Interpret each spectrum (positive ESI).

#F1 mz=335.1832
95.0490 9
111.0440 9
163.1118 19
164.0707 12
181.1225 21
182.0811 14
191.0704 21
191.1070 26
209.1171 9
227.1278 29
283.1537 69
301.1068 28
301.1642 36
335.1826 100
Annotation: Likely formula C17H28O5 ([M+Na]+, ion C17H28NaO5+). Another ion of the same compound would help confirm this. (p = 0.75). RT = 186 s.
Peak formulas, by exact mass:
- 335.1826 = C17H28NaO5+ (precursor)
- 283.1537 = C15H23O5+ (loss of C2H5Na)
- 227.1278 = C12H19O4+
- 209.1171 = C12H17O3+
- 191.1070 = C12H15O2+
- 181.1225 = C11H17O2+
- 163.1118 = C11H15O+
- 111.0440 = C6H7O2+
- 95.0490 = C6H7O+

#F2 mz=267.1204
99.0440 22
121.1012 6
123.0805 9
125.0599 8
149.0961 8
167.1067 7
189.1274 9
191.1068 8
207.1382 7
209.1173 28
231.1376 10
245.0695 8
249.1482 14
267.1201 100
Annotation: Likely formula C12H20O5 ([M+Na]+, ion C12H20NaO5+). (p = 0.85). RT = 187 s.
Peak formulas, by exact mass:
- 267.1201 = C12H20NaO5+ (precursor)
- 209.1173 = C12H17O3+ (loss of H3NaO2)
- 191.1068 = C12H15O2+ (loss of H5NaO3)
- 167.1067 = C10H15O2+
- 149.0961 = C10H13O+
- 125.0599 = C7H9O2+
- 123.0805 = C8H11O+
- 121.1012 = C9H13+
- 99.0440 = C5H7O2+

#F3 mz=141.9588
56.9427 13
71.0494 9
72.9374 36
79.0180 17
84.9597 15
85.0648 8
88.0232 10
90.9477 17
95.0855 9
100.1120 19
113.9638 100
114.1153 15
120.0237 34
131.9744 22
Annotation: Reads as inorganic or metal-containing ion. (p = 0.80). RT = 187 s

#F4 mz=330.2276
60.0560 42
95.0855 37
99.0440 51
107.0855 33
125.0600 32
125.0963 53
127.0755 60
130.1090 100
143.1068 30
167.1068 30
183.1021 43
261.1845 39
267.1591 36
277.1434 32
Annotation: Likely formula C17H28O5 ([M+NH4]+, ion C17H32NO5+). (p = 0.77). RT = 188 s.
Peak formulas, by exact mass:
- 267.1591 = C15H23O4+ (loss of C2H9NO)
- 183.1021 = C10H15O3+
- 167.1068 = C10H15O2+
- 143.1068 = C8H15O2+
- 127.0755 = C7H11O2+
- 125.0963 = C8H13O+
- 125.0600 = C7H9O2+
- 107.0855 = C8H11+
- 99.0440 = C5H7O2+
- 95.0855 = C7H11+

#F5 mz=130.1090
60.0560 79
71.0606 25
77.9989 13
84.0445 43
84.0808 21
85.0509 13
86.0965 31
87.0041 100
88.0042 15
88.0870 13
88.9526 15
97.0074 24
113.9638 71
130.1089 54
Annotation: Likely formula C4H11N5 ([M+H]+, ion C4H12N5+). Much of the strong signal is not assigned to this ion. RT = 189 s

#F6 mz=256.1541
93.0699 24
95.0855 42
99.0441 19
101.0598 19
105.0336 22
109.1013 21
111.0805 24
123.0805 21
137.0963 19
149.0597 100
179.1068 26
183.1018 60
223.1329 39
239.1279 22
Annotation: Likely formula C13H18O4 ([M+NH4]+, ion C13H22NO4+). Class: Benzene and substituted derivatives. (p = 0.96). RT = 190 s.
Peak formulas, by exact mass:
- 239.1279 = C13H19O4+ (loss of NH3)
- 183.1018 = C10H15O3+ (loss of C3H7NO)
- 179.1068 = C11H15O2+ (loss of C2H7NO2)
- 137.0963 = C9H13O+
- 123.0805 = C8H11O+
- 111.0805 = C7H11O+
- 109.1013 = C8H13+
- 105.0336 = C7H5O+
- 101.0598 = C5H9O2+
- 99.0441 = C5H7O2+
- 95.0855 = C7H11+
- 93.0699 = C7H9+
Candidates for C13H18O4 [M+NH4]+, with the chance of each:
- 2-(2-ethoxyethoxy)ethyl benzoate, CCOCCOCCOC(=O)c1ccccc1 (0.22)
- none of these (0.78)

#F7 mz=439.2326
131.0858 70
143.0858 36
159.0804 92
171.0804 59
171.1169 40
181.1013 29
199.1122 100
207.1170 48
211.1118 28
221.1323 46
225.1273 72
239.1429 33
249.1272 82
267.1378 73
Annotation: Tentatively CC(CCO)C(=O)OC1CC(=O)C=C2C=CC(C)C(CCC(O)CC(O)CC(=O)O)C21 or a related isomer (C23H34O8, [M+H]+). (p = 0.50). RT = 190 s.
Peak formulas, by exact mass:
- 239.1429 = C17H19O+
- 225.1273 = C16H17O+
- 221.1323 = C17H17+
- 211.1118 = C15H15O+
- 207.1170 = C16H15+
- 199.1122 = C14H15O+
- 181.1013 = C14H13+
- 171.1169 = C13H15+
- 171.0804 = C12H11O+
- 159.0804 = C11H11O+
- 143.0858 = C11H11+
- 131.0858 = C10H11+
Candidates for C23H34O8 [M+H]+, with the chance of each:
- CC(CCO)C(=O)OC1CC(=O)C=C2C=CC(C)C(CCC(O)CC(O)CC(=O)O)C21 (0.20)
- none of these (0.80)

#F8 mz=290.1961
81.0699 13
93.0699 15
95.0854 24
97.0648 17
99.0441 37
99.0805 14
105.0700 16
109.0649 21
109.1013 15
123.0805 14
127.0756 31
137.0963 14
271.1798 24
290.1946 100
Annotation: Best ion formula, uncertain: C14H28NO5+. (p = 0.80). RT = 190 s.
Peak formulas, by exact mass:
- 290.1946 = C14H28NO5+ (precursor)
- 137.0963 = C9H13O+
- 127.0756 = C7H11O2+
- 123.0805 = C8H11O+
- 109.1013 = C8H13+
- 109.0649 = C7H9O+
- 105.0700 = C8H9+
- 99.0805 = C6H11O+
- 99.0441 = C5H7O2+
- 97.0648 = C6H9O+
- 95.0854 = C7H11+
- 93.0699 = C7H9+
- 81.0699 = C6H9+

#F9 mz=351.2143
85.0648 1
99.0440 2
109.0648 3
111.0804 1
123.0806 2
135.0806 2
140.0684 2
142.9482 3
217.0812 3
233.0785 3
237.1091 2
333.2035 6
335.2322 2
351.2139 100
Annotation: Likely formula C18H32O5 ([M+Na]+, ion C18H32NaO5+). A better scan would help confirm this. (p = 0.75). RT = 191 s.
Peak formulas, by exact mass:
- 351.2139 = C18H32NaO5+ (precursor)
- 333.2035 = C18H30NaO4+ (loss of H2O)
- 237.1091 = C11H18NaO4+
- 135.0806 = C9H11O+
- 123.0806 = C8H11O+
- 111.0804 = C7H11O+
- 109.0648 = C7H9O+
- 99.0440 = C5H7O2+
- 85.0648 = C5H9O+

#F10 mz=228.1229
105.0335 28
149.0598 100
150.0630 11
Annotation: Likely 2-(2-Hydroxyethoxy)ethyl benzoate, O=C(OCCOCCO)c1ccccc1 (C11H14O4, [M+NH4]+). Class: Benzene and substituted derivatives. (p = 0.82). RT = 191 s.
Peak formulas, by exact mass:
- 149.0598 = C9H9O2+ (loss of C2H9NO2)
- 105.0335 = C7H5O+ benzoyl
Candidates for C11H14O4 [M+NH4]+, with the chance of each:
- 2-(2-Hydroxyethoxy)ethyl benzoate, O=C(OCCOCCO)c1ccccc1 (0.82)
- none of these (0.18)

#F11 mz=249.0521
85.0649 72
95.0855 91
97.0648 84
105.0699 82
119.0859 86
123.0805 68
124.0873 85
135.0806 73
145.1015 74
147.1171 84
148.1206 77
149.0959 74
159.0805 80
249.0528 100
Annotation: Best ion formula, uncertain: C11H14KO4+. (p = 0.51). RT = 192 s.
Peak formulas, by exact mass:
- 249.0528 = C11H14KO4+ (precursor)
- 159.0805 = C11H11O+ (loss of H3KO3)
- 149.0959 = C10H13O+ (loss of CHKO3)
- 135.0806 = C9H11O+
- 123.0805 = C8H11O+
- 119.0859 = C9H11+
- 105.0699 = C8H9+
- 97.0648 = C6H9O+
- 95.0855 = C7H11+
- 85.0649 = C5H9O+

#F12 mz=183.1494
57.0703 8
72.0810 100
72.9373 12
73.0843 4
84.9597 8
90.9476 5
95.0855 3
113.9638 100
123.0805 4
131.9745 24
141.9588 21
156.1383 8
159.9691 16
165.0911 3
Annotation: Likely formula C10H18N2O ([M+H]+, ion C10H19N2O+). Much of the strong signal is not assigned to this ion. RT = 193 s

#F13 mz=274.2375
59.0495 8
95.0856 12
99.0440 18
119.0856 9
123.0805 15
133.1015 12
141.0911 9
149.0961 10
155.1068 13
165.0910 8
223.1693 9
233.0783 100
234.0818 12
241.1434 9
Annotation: Best ion formula, uncertain: C15H32NO3+. The call may need more than this one scan. Much of the strong signal is not assigned to this ion. RT = 193 s

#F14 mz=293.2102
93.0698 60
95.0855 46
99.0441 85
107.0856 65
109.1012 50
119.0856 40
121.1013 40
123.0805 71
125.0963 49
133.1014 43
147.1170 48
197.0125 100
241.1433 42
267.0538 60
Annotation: Composition C18H29O3+; not identified further. (p = 0.93). RT = 194 s.
Peak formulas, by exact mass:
- 147.1170 = C11H15+
- 133.1014 = C10H13+
- 125.0963 = C8H13O+
- 123.0805 = C8H11O+
- 121.1013 = C9H13+
- 119.0856 = C9H11+
- 109.1012 = C8H13+
- 107.0856 = C8H11+
- 99.0441 = C5H7O2+
- 95.0855 = C7H11+
- 93.0698 = C7H9+

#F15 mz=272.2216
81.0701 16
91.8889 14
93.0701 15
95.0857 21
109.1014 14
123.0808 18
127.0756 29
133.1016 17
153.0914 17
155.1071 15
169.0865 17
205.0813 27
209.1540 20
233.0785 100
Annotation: Composition C15H30NO3+; not identified further. A better scan would help confirm this. (p = 0.91). RT = 195 s.
Peak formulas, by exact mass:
- 209.1540 = C13H21O2+ (loss of C2H9NO)
- 155.1071 = C9H15O2+
- 133.1016 = C10H13+
- 127.0756 = C7H11O2+
- 123.0808 = C8H11O+
- 109.1014 = C8H13+
- 95.0857 = C7H11+
- 93.0701 = C7H9+
- 81.0701 = C6H9+

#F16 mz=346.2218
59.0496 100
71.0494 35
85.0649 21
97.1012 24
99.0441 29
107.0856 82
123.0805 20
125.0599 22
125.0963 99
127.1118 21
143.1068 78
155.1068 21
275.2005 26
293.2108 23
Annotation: Likely formula C17H28O6 ([M+NH4]+, ion C17H32NO6+). (p = 0.85). RT = 196 s.
Peak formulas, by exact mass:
- 155.1068 = C9H15O2+
- 143.1068 = C8H15O2+
- 127.1118 = C8H15O+
- 125.0963 = C8H13O+
- 125.0599 = C7H9O2+
- 123.0805 = C8H11O+
- 107.0856 = C8H11+
- 99.0441 = C5H7O2+
- 97.1012 = C7H13+
- 85.0649 = C5H9O+
- 71.0494 = C4H7O+
- 59.0496 = C3H7O+

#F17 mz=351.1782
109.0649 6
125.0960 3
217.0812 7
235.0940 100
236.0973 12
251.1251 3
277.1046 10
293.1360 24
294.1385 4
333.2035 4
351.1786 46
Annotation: Likely formula C17H28O6 ([M+Na]+, ion C17H28NaO6+). (p = 0.87). RT = 196 s.
Peak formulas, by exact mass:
- 351.1786 = C17H28NaO6+ (precursor)
- 293.1360 = C14H22NaO5+ (loss of C3H6O)
- 277.1046 = C13H18NaO5+ (loss of C4H10O)
- 235.0940 = C11H16NaO4+
- 109.0649 = C7H9O+

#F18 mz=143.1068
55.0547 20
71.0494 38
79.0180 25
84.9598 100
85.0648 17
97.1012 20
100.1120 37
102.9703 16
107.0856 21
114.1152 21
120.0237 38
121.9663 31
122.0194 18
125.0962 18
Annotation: Best ion formula, uncertain: C8H15O2+. Much of the strong signal is not assigned to this ion. RT = 196 s

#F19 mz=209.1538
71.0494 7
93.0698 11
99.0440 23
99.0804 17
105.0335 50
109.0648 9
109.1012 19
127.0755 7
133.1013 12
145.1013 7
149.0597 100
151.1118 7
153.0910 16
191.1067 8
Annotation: Likely formula C13H20O2 ([M+H]+, ion C13H21O2+). (p = 0.88). RT = 199 s.
Peak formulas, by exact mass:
- 153.0910 = C9H13O2+ (loss of C4H8)
- 151.1118 = C10H15O+ (loss of C3H6O)
- 145.1013 = C11H13+ (loss of C2H8O2)
- 133.1013 = C10H13+ (loss of C3H8O2)
- 127.0755 = C7H11O2+ (loss of C6H10)
- 109.1012 = C8H13+
- 109.0648 = C7H9O+
- 105.0335 = C7H5O+
- 99.0804 = C6H11O+
- 99.0440 = C5H7O2+
- 93.0698 = C7H9+
- 71.0494 = C4H7O+

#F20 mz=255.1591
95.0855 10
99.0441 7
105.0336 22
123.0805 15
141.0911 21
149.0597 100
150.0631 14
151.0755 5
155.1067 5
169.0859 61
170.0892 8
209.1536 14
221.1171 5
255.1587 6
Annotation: Likely formula C14H22O4 ([M+H]+, ion C14H23O4+). (p = 0.94). RT = 199 s.
Peak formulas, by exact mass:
- 255.1587 = C14H23O4+ (precursor)
- 221.1171 = C13H17O3+ (loss of CH6O)
- 209.1536 = C13H21O2+ (loss of CH2O2)
- 169.0859 = C9H13O3+ (loss of C5H10O)
- 155.1067 = C9H15O2+
- 151.0755 = C9H11O2+
- 141.0911 = C8H13O2+
- 123.0805 = C8H11O+
- 105.0336 = C7H5O+
- 99.0441 = C5H7O2+
- 95.0855 = C7H11+

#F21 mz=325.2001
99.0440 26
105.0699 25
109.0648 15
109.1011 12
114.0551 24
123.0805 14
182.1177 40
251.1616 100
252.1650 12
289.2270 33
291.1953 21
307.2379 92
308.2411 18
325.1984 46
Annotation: Best ion formula, uncertain: C18H29O5+. A better scan would help confirm this. RT = 200 s

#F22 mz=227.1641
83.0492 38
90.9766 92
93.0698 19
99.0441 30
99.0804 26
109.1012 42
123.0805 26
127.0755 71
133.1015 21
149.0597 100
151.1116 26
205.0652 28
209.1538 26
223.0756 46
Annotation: Likely formula C13H22O3 ([M+H]+, ion C13H23O3+). (p = 0.95). RT = 201 s.
Peak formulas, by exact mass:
- 209.1538 = C13H21O2+ (loss of H2O)
- 151.1116 = C10H15O+ (loss of C3H8O2)
- 133.1015 = C10H13+ (loss of C3H10O3)
- 127.0755 = C7H11O2+
- 123.0805 = C8H11O+
- 109.1012 = C8H13+
- 99.0804 = C6H11O+
- 99.0441 = C5H7O2+
- 93.0698 = C7H9+
- 83.0492 = C5H7O+

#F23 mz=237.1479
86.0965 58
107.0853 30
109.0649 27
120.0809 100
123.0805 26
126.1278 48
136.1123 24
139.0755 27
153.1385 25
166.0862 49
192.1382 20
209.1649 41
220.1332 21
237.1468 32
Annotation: Fragments with one fitting formula: 139.0755 C8H11O2+, 126.1278 C8H16N+, 123.0805 C8H11O+, 109.0649 C7H9O+, 107.0853 C8H11+, 86.0965 C5H12N+. Possible markers: 86.0965 (leucine or isoleucine immonium). RT = 203 s

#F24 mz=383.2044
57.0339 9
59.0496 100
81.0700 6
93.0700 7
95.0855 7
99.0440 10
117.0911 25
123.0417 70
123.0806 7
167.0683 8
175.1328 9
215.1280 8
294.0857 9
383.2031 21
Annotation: Best ion formula, uncertain: C18H32NaO7+. Another ion of the same compound would help confirm this. (p = 0.64). RT = 204 s.
Peak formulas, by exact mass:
- 383.2031 = C18H32NaO7+ (precursor)
- 215.1280 = C11H19O4+
- 175.1328 = C9H19O3+
- 167.0683 = C7H12NaO3+
- 123.0806 = C8H11O+
- 123.0417 = C5H8NaO2+
- 117.0911 = C6H13O2+
- 99.0440 = C5H7O2+
- 95.0855 = C7H11+
- 93.0700 = C7H9+
- 81.0700 = C6H9+
- 59.0496 = C3H7O+
- 57.0339 = C3H5O+

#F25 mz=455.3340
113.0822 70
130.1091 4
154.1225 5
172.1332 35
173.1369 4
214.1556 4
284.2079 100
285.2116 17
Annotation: Fragments with one fitting formula: 172.1332 C9H18NO2+, 113.0822 C4H9N4+. Ranked ion formulas (unconfirmed): C22H43N6O4+ (80% of fragment height). RT = 205 s

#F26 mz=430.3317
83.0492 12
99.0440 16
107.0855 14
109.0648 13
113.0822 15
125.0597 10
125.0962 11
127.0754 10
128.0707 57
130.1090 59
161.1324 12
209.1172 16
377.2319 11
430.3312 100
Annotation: Best ion formula, uncertain: C27H44NO3+. (p = 0.54). RT = 205 s.
Peak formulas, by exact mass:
- 430.3312 = C27H44NO3+ (precursor)
- 209.1172 = C12H17O3+
- 161.1324 = C12H17+
- 128.0707 = C6H10NO2+
- 127.0754 = C7H11O2+
- 125.0962 = C8H13O+
- 125.0597 = C7H9O2+
- 109.0648 = C7H9O+
- 107.0855 = C8H11+
- 99.0440 = C5H7O2+
- 83.0492 = C5H7O+

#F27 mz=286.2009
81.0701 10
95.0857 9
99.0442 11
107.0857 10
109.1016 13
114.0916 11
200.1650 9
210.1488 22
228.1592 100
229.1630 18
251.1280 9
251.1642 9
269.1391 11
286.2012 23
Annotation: Composition C15H28NO4+; not identified further. A better scan would help confirm this. (p = 0.93). RT = 207 s.
Peak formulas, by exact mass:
- 286.2012 = C15H28NO4+ (precursor)
- 251.1642 = C15H23O3+ (loss of H2O + NH3)
- 228.1592 = C12H22NO3+ (loss of C3H6O)
- 210.1488 = C12H20NO2+ (loss of C3H8O2)
- 200.1650 = C11H22NO2+ (loss of C4H6O2)
- 114.0916 = C6H12NO+
- 109.1016 = C8H13+
- 107.0857 = C8H11+
- 99.0442 = C5H7O2+
- 95.0857 = C7H11+
- 81.0701 = C6H9+

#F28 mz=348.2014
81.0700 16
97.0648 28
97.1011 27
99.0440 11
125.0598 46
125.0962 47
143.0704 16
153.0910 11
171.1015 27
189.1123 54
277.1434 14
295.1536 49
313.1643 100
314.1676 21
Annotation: Best ion formula, uncertain: C16H30NO7+. RT = 208 s.
Peak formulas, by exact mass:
- 313.1643 = C16H25O6+ (loss of H2O + NH3)
- 295.1536 = C16H23O5+ (loss of 2 H2O + NH3)
- 277.1434 = C16H21O4+ (loss of H9NO3)
- 189.1123 = C9H17O4+
- 171.1015 = C9H15O3+
- 153.0910 = C9H13O2+
- 143.0704 = C7H11O3+
- 125.0962 = C8H13O+
- 125.0598 = C7H9O2+
- 99.0440 = C5H7O2+
- 97.1011 = C7H13+
- 97.0648 = C6H9O+
- 81.0700 = C6H9+

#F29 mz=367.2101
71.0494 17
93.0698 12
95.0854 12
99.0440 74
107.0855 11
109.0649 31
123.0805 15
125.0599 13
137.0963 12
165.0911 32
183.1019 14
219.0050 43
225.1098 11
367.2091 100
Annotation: Best ion formula, uncertain: C18H32NaO6+. (p = 0.64). RT = 209 s.
Peak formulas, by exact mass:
- 367.2091 = C18H32NaO6+ (precursor)
- 225.1098 = C10H18NaO4+
- 183.1019 = C10H15O3+
- 165.0911 = C10H13O2+
- 137.0963 = C9H13O+
- 125.0599 = C7H9O2+
- 123.0805 = C8H11O+
- 109.0649 = C7H9O+
- 107.0855 = C8H11+
- 99.0440 = C5H7O2+
- 95.0854 = C7H11+
- 93.0698 = C7H9+
- 71.0494 = C4H7O+
